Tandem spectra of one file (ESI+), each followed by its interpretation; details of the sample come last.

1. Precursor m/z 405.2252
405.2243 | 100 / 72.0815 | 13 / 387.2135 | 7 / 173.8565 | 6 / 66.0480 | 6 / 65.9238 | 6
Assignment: Tentative composition C21H34NaO6+. A better scan would help confirm this. RT 2.1 min.

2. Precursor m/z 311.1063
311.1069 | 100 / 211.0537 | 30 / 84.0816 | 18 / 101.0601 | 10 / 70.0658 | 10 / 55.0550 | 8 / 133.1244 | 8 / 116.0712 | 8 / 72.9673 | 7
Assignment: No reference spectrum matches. No confident formula. Small ions: 116.0712 C5H10NO2+, 101.0601 C5H9O2+, 70.0658 C4H8N+. RT 2.2 min.

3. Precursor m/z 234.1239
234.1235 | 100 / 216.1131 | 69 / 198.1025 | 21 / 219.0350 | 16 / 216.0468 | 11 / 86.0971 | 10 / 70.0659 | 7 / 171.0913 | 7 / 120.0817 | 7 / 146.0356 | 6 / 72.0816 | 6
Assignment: Tentative composition C12H16N3O2+. RT 2.2 min.
Fragment ions: m/z 70.0659 C4H8N+ (C8H8N2O2 lost); m/z 72.0816 C4H10N+ (C8H6N2O2 lost); m/z 86.0971 C5H12N+ (C7H4N2O2 lost); m/z 120.0817 C8H10N+ (C4H6N2O2 lost); m/z 146.0356 C7H4N3O+ (C5H12O lost); m/z 171.0913 C11H11N2+ (CH5NO2 lost); m/z 198.1025 C12H12N3+ (2 H2O lost); m/z 216.1131 C12H14N3O+ (H2O lost); m/z 234.1235 precursor

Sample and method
Organism or sample type: Rattus norvegicus
Instrument: Q Exactive
Extract: methanol-water methanol-water (1:1)
Method: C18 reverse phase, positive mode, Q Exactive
Latitude and longitude as deposited: 42.06 N, 87.67 W
Sleep: sleep deprivation
Strain: Sprague Dawley
Treatment: control diet
Material: feces
Time: time point 4
Study: ONR Primary - Stool and Plasma
MassIVE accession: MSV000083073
